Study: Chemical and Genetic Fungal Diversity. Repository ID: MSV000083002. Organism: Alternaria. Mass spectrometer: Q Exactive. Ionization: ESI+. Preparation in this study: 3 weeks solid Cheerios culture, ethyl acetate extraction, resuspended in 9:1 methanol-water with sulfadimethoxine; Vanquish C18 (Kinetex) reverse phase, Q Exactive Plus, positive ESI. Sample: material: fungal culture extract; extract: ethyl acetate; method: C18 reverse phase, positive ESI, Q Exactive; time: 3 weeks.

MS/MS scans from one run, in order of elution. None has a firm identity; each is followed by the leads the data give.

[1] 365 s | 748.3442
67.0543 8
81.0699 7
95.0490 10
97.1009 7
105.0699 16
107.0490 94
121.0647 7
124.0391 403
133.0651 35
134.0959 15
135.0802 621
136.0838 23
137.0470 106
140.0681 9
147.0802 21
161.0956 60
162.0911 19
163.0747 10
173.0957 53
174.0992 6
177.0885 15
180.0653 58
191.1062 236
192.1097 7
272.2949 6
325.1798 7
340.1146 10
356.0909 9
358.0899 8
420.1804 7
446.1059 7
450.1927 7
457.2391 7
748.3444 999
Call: Small ions: 135.0802 C9H11O+, 124.0391 C6H6NO2+, 107.0490 C7H7O+. No confident formula. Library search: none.

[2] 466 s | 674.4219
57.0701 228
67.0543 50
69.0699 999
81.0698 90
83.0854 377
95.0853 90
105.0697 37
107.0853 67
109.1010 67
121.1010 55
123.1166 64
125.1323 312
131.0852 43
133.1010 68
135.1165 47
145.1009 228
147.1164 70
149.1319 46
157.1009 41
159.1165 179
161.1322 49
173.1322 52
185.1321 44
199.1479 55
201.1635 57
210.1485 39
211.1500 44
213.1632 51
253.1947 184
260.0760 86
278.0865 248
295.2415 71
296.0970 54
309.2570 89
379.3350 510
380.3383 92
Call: Small ions: 173.1322 C13H17+, 159.1165 C12H15+, 147.1164 C11H15+, 145.1009 C11H13+, 133.1010 C10H13+, 125.1323 C9H17+, 123.1166 C9H15+, 121.1010 C9H13+, 109.1010 C8H13+, 107.0853 C8H11+, 95.0853 C7H11+, 83.0854 C6H11+, 81.0698 C6H9+, 69.0699 C5H9+, 67.0543 C5H7+, 57.0701 C4H9+. Ranked ion formulas (unconfirmed): C36H61NNaO9+ (96% of fragment height). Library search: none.

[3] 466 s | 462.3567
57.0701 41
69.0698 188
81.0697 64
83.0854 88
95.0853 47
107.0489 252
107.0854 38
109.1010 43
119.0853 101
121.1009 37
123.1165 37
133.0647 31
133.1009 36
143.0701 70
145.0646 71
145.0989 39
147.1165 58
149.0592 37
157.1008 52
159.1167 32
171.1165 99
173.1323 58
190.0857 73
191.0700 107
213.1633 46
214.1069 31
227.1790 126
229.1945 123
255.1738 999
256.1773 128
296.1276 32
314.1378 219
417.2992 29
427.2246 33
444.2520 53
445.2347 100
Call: Tentative composition C28H48NO4+. A better scan would help confirm this. Much of the strong signal is not assigned to this ion.

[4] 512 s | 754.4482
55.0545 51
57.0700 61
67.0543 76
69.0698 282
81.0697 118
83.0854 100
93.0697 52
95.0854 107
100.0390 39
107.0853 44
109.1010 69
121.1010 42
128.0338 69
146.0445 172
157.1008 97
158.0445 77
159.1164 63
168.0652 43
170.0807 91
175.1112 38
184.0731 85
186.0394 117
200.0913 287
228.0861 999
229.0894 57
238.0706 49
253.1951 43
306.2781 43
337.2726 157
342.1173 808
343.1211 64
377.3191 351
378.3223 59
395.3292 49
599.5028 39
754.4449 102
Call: Small ions: 170.0807 C8H12NO3+, 159.1164 C12H15+, 158.0445 C6H8NO4+, 157.1008 C12H13+, 146.0445 C5H8NO4+, 128.0338 C5H6NO3+, 109.1010 C8H13+, 95.0854 C7H11+, 93.0697 C7H9+, 83.0854 C6H11+, 81.0697 C6H9+, 69.0698 C5H9+, 67.0543 C5H7+, 57.0700 C4H9+, 55.0545 C4H7+. Ranked ion formulas (unconfirmed): C41H65NNaO10+ (97% of fragment height). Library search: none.

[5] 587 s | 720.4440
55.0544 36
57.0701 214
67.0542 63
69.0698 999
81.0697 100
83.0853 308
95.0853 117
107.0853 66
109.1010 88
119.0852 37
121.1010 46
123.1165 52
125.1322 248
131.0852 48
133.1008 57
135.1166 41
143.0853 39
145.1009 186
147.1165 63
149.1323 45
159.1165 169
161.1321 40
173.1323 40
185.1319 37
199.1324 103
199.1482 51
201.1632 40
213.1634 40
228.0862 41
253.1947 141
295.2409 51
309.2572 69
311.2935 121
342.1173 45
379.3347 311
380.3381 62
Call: Ranked ion formulas (unconfirmed): C36H67NO11P+ (97% of fragment height); C43H62NO8+ (97% of fragment height). Under C36H67NO11P+: fragment formulas: 379.3347 C28H43+, 342.1173 C15H20NO8+, 311.2935 C20H39O2+, 309.2572 C23H33+, 295.2409 C22H31+, 253.1947 C19H25+, 228.0862 C10H14NO5+, 201.1632 C15H21+, 199.1482 C15H19+, 199.1324 C11H19O3+, 161.1321 C12H17+, 159.1165 C12H15+, 149.1323 C11H17+, 147.1165 C11H15+, 145.1009 C11H13+, 135.1166 C10H15+, 133.1008 C10H13+, 131.0852 C10H11+, 125.1322 C9H17+, 123.1165 C9H15+, 121.1010 C9H13+, 109.1010 C8H13+, 107.0853 C8H11+, 95.0853 C7H11+, 83.0853 C6H11+, 81.0697 C6H9+, 69.0698 C5H9+, 67.0542 C5H7+, 57.0701 C4H9+. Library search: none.
